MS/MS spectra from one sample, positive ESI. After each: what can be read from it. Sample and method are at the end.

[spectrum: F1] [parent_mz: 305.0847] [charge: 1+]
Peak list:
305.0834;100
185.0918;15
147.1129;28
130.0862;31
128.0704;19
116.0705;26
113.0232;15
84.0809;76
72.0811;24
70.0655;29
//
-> Small ions: 116.0705 C5H10NO2+, 113.0232 C5H5O3+, 84.0809 C5H10N+, 72.0811 C4H10N+, 70.0655 C4H8N+. Commonly read as 84.0809 (lysine or pipecolate immonium), 70.0655 (proline immonium), though other structures fit. Formula: undetermined. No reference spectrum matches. Eluted at 19 s.

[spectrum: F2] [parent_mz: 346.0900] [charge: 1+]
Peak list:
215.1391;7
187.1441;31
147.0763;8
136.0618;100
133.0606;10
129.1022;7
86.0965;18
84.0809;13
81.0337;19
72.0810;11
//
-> Small ions: 86.0965 C5H12N+, 84.0809 C5H10N+, 72.0810 C4H10N+. Commonly read as 86.0965 (leucine or isoleucine immonium), though other structures fit. Formula: undetermined. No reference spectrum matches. Eluted at 24 s.

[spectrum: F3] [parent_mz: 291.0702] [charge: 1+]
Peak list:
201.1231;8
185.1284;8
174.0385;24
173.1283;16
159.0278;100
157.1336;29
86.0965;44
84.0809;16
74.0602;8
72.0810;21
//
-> [M+Na]+ of C10H12N4O5; best candidate, uncertain: Inosine, O=c1nc[nH]c2c1ncn2C1OC(CO)C(O)C1O. Eluted at 26 s.
Peaks: 72.0810 C4H10N+ | 74.0602 C3H8NO+ | 84.0809 C5H10N+ | 159.0278 C5H4N4NaO+
Ranked candidates for C10H12N4O5 [M+Na]+: Inosine, O=c1nc[nH]c2c1ncn2C1OC(CO)C(O)C1O 57% | O=C1N=CN=C2C1C=NN2C1OC(CO)C(O)C1O 3% | other 40%

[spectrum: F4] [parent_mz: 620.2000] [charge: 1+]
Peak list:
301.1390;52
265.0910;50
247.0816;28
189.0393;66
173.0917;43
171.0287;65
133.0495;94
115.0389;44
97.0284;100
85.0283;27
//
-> [M+NH4]+ of C22H34O19; a weak lead is Ribocitrin, O=C(O)CCC(CC(=O)O)(OC1OC(CO)C(OC2OC(CO)C(O)C2OC2OC(CO)C(O)C2O)C1O)C(=O)O or something close to it. Class: Organooxygen compounds. Eluted at 27 s.
Peaks: 85.0283 C4H5O2+ | 97.0284 C5H5O2+ | 115.0389 C5H7O3+ | 133.0495 C5H9O4+ | 171.0287 C7H7O5+ | 189.0393 C7H9O6+ | 247.0816 C10H15O7+ | 265.0910 C10H17O8+
Ranked candidates for C22H34O19 [M+NH4]+: Ribocitrin, O=C(O)CCC(CC(=O)O)(OC1OC(CO)C(OC2OC(CO)C(O)C2OC2OC(CO)C(O)C2O)C1O)C(=O)O 43% | O=C(O)CCC(CC(=O)O)(OC1OC(CO)C(OC2OC(CO)C(O)C2O)C1OC1OC(CO)C(O)C1O)C(=O)O 11% | other 46%

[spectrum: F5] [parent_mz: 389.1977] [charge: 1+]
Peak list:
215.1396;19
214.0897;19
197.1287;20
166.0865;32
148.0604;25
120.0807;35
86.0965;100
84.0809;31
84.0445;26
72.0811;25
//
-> Small ions: 120.0807 C8H10N+, 86.0965 C5H12N+, 84.0809 C5H10N+, 84.0445 C4H6NO+, 72.0811 C4H10N+. Commonly read as 120.0807 (phenylalanine immonium), 86.0965 (leucine or isoleucine immonium), 84.0809 (lysine or pipecolate immonium), though other structures fit. Formula: undetermined. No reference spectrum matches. Eluted at 31 s.

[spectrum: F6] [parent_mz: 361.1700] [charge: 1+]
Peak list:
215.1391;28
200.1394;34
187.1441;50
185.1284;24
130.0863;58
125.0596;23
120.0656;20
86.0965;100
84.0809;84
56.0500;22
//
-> Small ions: 120.0656 C4H10NO3+, 86.0965 C5H12N+, 84.0809 C5H10N+, 56.0500 C3H6N+. Commonly read as 86.0965 (leucine or isoleucine immonium), 84.0809 (lysine or pipecolate immonium), though other structures fit. Formula: undetermined. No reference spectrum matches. Eluted at 32 s.

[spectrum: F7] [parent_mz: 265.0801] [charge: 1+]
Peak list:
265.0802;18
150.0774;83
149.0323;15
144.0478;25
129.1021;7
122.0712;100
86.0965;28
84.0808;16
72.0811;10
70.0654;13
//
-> [M+Na]+ of C10H14N2O5; best candidate, uncertain: Thymidine, Cc1cn(C2CC(O)C(CO)O2)c(=O)[nH]c1=O. Class: Pyrimidine nucleosides. Eluted at 34 s.
Peaks: 70.0654 C4H8N+ | 72.0811 C4H10N+ | 84.0808 C5H10N+ | 86.0965 C5H12N+ | 129.1021 C6H13N2O+ | 149.0323 C5H6N2NaO2+ | 265.0802 C10H14N2NaO5+ (precursor)
Ranked candidates for C10H14N2O5 [M+Na]+: Thymidine, Cc1cn(C2CC(O)C(CO)O2)c(=O)[nH]c1=O 56% | CC=C1C(=O)NC(=O)N1C1CC(O)C(CO)O1 5% | other 39%

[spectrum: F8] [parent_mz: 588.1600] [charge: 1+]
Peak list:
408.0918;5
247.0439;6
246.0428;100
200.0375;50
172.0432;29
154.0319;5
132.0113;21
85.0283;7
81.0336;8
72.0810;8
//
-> Small ions: 85.0283 C4H5O2+, 72.0810 C4H10N+. Formula: undetermined. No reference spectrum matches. Eluted at 47 s.

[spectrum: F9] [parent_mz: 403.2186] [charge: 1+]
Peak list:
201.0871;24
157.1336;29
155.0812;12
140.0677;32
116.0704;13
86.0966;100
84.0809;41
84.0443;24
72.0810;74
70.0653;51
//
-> Ion formula probably C17H31N4O7+. Eluted at 58 s.
Peaks: 70.0653 C4H8N+ | 72.0810 C4H10N+ | 84.0443 C4H6NO+ | 84.0809 C5H10N+ | 86.0966 C5H12N+ | 116.0704 C5H10NO2+ | 155.0812 C7H11N2O2+ | 157.1336 C8H17N2O+ | 201.0871 C8H13N2O4+

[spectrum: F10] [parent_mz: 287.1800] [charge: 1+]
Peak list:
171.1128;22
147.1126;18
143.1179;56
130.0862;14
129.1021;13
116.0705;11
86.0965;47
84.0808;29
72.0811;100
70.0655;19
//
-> Small ions: 116.0705 C5H10NO2+, 86.0965 C5H12N+, 84.0808 C5H10N+, 72.0811 C4H10N+, 70.0655 C4H8N+. Commonly read as 86.0965 (leucine or isoleucine immonium), 84.0808 (lysine or pipecolate immonium), 70.0655 (proline immonium), though other structures fit. Formula: undetermined. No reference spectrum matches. Eluted at 62 s.

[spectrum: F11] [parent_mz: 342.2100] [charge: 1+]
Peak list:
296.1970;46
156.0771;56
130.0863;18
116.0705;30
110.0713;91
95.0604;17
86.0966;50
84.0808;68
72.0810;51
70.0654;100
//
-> Small ions: 116.0705 C5H10NO2+, 95.0604 C5H7N2+, 86.0966 C5H12N+, 84.0808 C5H10N+, 72.0810 C4H10N+, 70.0654 C4H8N+. Commonly read as 86.0966 (leucine or isoleucine immonium), 84.0808 (lysine or pipecolate immonium), 70.0654 (proline immonium), though other structures fit. Formula: undetermined. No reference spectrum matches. Eluted at 65 s.

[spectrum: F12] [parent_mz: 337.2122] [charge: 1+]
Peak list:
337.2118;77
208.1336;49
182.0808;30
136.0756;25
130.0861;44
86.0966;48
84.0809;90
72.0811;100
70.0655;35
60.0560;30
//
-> Ion formula probably C18H29N2O4+. Eluted at 70 s.
Peaks: 70.0655 C4H8N+ | 72.0811 C4H10N+ | 84.0809 C5H10N+ | 86.0966 C5H12N+ | 130.0861 C6H12NO2+ | 136.0756 C8H10NO+ | 182.0808 C9H12NO3+ | 208.1336 C12H18NO2+ | 337.2118 C18H29N2O4+ (precursor)

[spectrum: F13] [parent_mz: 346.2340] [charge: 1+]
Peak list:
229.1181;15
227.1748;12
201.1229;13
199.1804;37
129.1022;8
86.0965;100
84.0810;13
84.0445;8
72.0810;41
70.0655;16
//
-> [M+H]+ of C16H31N3O5; a weak lead is Leu-Thr-Ile, CCC(C)C(NC(=O)C(NC(=O)C(N)CC(C)C)C(C)O)C(=O)O or something close to it. Class: Polypeptides. Eluted at 84 s.
Peaks: 70.0655 C4H8N+ | 72.0810 C4H10N+ | 84.0445 C4H6NO+ | 84.0810 C5H10N+ | 86.0965 C5H12N+ | 129.1022 C6H13N2O+ | 199.1804 C11H23N2O+ | 201.1229 C9H17N2O3+ | 227.1748 C12H23N2O2+ | 229.1181 C10H17N2O4+

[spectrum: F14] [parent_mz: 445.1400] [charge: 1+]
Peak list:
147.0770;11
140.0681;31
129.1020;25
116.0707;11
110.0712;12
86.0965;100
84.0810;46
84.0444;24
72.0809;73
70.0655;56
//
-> Small ions: 116.0707 C5H10NO2+, 86.0965 C5H12N+, 84.0810 C5H10N+, 84.0444 C4H6NO+, 72.0809 C4H10N+, 70.0655 C4H8N+. Commonly read as 86.0965 (leucine or isoleucine immonium), 84.0810 (lysine or pipecolate immonium), 84.0444 (glutamate or glutamine fragment), though other structures fit. Formula: undetermined. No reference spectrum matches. Eluted at 85 s.

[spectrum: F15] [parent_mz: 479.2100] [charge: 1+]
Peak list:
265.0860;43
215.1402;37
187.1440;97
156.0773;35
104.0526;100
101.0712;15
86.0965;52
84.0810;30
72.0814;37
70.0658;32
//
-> Ion formula probably C20H32N4NaO8+. This ion alone may not settle the call. Eluted at 89 s.
Peaks: 70.0658 C4H8N+ | 72.0814 C4H10N+ | 84.0810 C5H10N+ | 86.0965 C5H12N+ | 101.0712 C4H9N2O+ | 187.1440 C9H19N2O2+ | 265.0860 C17H13O3+

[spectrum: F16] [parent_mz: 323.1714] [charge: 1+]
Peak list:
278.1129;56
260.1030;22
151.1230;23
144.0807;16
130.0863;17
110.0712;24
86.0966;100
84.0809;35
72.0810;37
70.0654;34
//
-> Mass differences fit C2H7N to 278.1129. Small ions: 151.1230 C9H15N2+, 144.0807 C10H10N+, 86.0966 C5H12N+, 84.0809 C5H10N+, 72.0810 C4H10N+, 70.0654 C4H8N+. Commonly read as 86.0966 (leucine or isoleucine immonium), 84.0809 (lysine or pipecolate immonium), 70.0654 (proline immonium), though other structures fit. Formula candidates: C15H23N4O4+, score 0.15. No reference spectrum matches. Eluted at 90 s.

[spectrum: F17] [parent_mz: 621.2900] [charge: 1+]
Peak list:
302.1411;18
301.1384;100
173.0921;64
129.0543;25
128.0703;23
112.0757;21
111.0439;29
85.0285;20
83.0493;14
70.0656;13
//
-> Small ions: 85.0285 C4H5O2+, 70.0656 C4H8N+. Formula: undetermined. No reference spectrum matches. Eluted at 101 s.

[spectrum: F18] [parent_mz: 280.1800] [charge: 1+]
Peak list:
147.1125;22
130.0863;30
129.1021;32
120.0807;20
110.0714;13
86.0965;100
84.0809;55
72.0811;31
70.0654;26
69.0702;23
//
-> Small ions: 147.1125 C6H15N2O2+, 120.0807 C8H10N+, 86.0965 C5H12N+, 84.0809 C5H10N+, 72.0811 C4H10N+, 70.0654 C4H8N+, 69.0702 C5H9+. Commonly read as 120.0807 (phenylalanine immonium), 86.0965 (leucine or isoleucine immonium), 84.0809 (lysine or pipecolate immonium), though other structures fit. Formula: undetermined. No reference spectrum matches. Eluted at 101 s.

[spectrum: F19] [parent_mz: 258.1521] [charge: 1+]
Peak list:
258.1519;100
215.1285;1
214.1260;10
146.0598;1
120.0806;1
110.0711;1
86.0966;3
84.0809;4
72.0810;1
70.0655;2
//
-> Small ions: 86.0966 C5H12N+, 84.0809 C5H10N+, 72.0810 C4H10N+, 70.0655 C4H8N+. Commonly read as 86.0966 (leucine or isoleucine immonium), 84.0809 (lysine or pipecolate immonium), 70.0655 (proline immonium), though other structures fit. Formula candidates: C13H24NO2S+, score 0.44. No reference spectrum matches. Eluted at 116 s.

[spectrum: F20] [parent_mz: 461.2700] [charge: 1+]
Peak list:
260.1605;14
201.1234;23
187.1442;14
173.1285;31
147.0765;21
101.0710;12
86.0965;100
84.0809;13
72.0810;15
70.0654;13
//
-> Small ions: 101.0710 C4H9N2O+, 86.0965 C5H12N+, 84.0809 C5H10N+, 72.0810 C4H10N+, 70.0654 C4H8N+. Commonly read as 86.0965 (leucine or isoleucine immonium), though other structures fit. Formula: undetermined. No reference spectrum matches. Eluted at 118 s.

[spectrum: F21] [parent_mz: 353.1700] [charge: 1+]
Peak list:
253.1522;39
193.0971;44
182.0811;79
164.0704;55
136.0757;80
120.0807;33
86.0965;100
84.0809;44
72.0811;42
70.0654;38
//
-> Formula candidates: C17H25N2O6+, score 0.77. Top candidate: [M+H]+ of C17H24N2O6. Assuming C17H25N2O6+: peaks explained: 193.0971 C10H13N2O2+, 182.0811 C9H12NO3+, 164.0704 C9H10NO2+, 136.0757 C8H10NO+, 120.0807 C8H10N+, 86.0965 C5H12N+, 84.0809 C5H10N+, 72.0811 C4H10N+, 70.0654 C4H8N+. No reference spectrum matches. Eluted at 119 s.

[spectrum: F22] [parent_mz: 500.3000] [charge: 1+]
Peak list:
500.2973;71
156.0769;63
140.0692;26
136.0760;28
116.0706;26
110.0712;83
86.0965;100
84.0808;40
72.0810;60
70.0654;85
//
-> Small ions: 116.0706 C5H10NO2+, 86.0965 C5H12N+, 84.0808 C5H10N+, 72.0810 C4H10N+, 70.0654 C4H8N+. Commonly read as 86.0965 (leucine or isoleucine immonium), 84.0808 (lysine or pipecolate immonium), 70.0654 (proline immonium), though other structures fit. Formula: undetermined. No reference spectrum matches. Eluted at 121 s.

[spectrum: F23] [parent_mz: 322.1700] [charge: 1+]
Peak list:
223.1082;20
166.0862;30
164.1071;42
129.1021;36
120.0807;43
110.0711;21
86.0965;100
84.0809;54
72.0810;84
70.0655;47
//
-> Small ions: 120.0807 C8H10N+, 86.0965 C5H12N+, 84.0809 C5H10N+, 72.0810 C4H10N+, 70.0655 C4H8N+. Commonly read as 120.0807 (phenylalanine immonium), 86.0965 (leucine or isoleucine immonium), 84.0809 (lysine or pipecolate immonium), though other structures fit. Formula: undetermined. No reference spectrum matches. Eluted at 122 s.

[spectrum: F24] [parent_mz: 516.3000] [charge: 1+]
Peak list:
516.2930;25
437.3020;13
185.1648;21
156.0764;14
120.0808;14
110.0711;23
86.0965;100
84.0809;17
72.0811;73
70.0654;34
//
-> C23H42N5O8+; most likely C23H41N5O8 as [M+H]+. No structure assigned. Eluted at 125 s.
Peaks: 70.0654 C4H8N+ | 72.0811 C4H10N+ | 84.0809 C5H10N+ | 86.0965 C5H12N+ | 110.0711 C5H8N3+ | 120.0808 C8H10N+ | 156.0764 C6H10N3O2+ | 185.1648 C10H21N2O+ | 437.3020 C22H39N5O4+•

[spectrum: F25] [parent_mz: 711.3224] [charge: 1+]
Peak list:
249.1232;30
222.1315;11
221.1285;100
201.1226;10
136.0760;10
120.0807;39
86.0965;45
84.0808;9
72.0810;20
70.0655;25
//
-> C31H47N6O13+; most likely C31H46N6O13 as [M+H]+. No structure assigned. Class: Carboxylic acids and derivatives. A better scan would help confirm this. Eluted at 127 s.
Peaks: 70.0655 C4H8N+ | 72.0810 C4H10N+ | 84.0808 C5H10N+ | 86.0965 C5H12N+ | 120.0807 C8H10N+ | 136.0760 C8H10NO+ | 201.1226 C9H17N2O3+ | 221.1285 C12H17N2O2+ | 249.1232 C13H17N2O3+

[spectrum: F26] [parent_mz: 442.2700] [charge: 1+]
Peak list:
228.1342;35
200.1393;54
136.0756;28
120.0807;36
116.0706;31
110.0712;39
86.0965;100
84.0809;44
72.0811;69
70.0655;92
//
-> C25H36N3O4+; most likely C25H35N3O4 as [M+H]+. No structure assigned. A better scan would help confirm this. Eluted at 127 s.
Peaks: 70.0655 C4H8N+ | 72.0811 C4H10N+ | 84.0809 C5H10N+ | 86.0965 C5H12N+ | 110.0712 C5H8N3+ | 116.0706 C5H10NO2+ | 120.0807 C8H10N+ | 136.0756 C8H10NO+ | 200.1393 C9H18N3O2+ | 228.1342 C10H18N3O3+
Ranked candidates for C25H35N3O4 [M+H]+: NCCCCN(CCCNC(=O)CCc1ccc(O)cc1)C(=O)CCc1ccc(O)cc1 (in silico) 12% | other 88%

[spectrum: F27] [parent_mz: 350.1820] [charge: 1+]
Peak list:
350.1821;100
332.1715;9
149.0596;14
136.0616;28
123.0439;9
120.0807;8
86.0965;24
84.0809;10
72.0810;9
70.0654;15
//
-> Mass differences fit H2O to 332.1715. Small ions: 120.0807 C8H10N+, 86.0965 C5H12N+, 84.0809 C5H10N+, 72.0810 C4H10N+, 70.0654 C4H8N+. Commonly read as 120.0807 (phenylalanine immonium), 86.0965 (leucine or isoleucine immonium), 84.0809 (lysine or pipecolate immonium), though other structures fit. Formula: undetermined. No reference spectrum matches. Eluted at 127 s.

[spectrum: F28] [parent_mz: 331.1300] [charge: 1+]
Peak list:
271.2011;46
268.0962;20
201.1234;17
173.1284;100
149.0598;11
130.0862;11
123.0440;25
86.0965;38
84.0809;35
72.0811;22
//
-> Small ions: 86.0965 C5H12N+, 84.0809 C5H10N+, 72.0811 C4H10N+. Commonly read as 86.0965 (leucine or isoleucine immonium), 84.0809 (lysine or pipecolate immonium), though other structures fit. Formula: undetermined. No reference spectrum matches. Eluted at 127 s.

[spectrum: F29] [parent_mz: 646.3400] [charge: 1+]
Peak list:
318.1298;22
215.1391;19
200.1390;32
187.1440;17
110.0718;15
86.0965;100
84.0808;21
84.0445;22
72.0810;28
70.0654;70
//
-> Small ions: 86.0965 C5H12N+, 84.0808 C5H10N+, 84.0445 C4H6NO+, 72.0810 C4H10N+, 70.0654 C4H8N+. Commonly read as 86.0965 (leucine or isoleucine immonium), 84.0808 (lysine or pipecolate immonium), 84.0445 (glutamate or glutamine fragment), though other structures fit. Formula: undetermined. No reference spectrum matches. Eluted at 132 s.

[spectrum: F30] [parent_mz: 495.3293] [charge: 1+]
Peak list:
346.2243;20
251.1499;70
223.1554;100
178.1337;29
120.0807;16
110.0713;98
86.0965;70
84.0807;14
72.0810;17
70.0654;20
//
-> C24H43N6O5+; most likely C24H42N6O5 as [M+H]+. No structure assigned. Eluted at 139 s.
Peaks: 70.0654 C4H8N+ | 72.0810 C4H10N+ | 84.0807 C5H10N+ | 86.0965 C5H12N+ | 110.0713 C5H8N3+ | 120.0807 C8H10N+ | 178.1337 C10H16N3+ | 251.1499 C12H19N4O2+ | 346.2243 C18H28N5O2+

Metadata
Species: Mus musculus
Mass spectrometer: Q Exactive
Preparation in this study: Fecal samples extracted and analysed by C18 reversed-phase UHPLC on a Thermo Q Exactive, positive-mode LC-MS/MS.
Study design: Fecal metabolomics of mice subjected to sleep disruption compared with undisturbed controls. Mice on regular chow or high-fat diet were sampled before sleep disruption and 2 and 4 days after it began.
Sample metadata: treatment: control (no sleep disruption); time: before sleep disruption; latitude and longitude as deposited: 42.06 N, 87.67 W; medium: regular chow diet; material: feces; strain: C57BL/6N; method: C18 RP UHPLC, Q Exactive, positive mode
Project: ONR MouseStudy
Keywords: Sleep Disruption
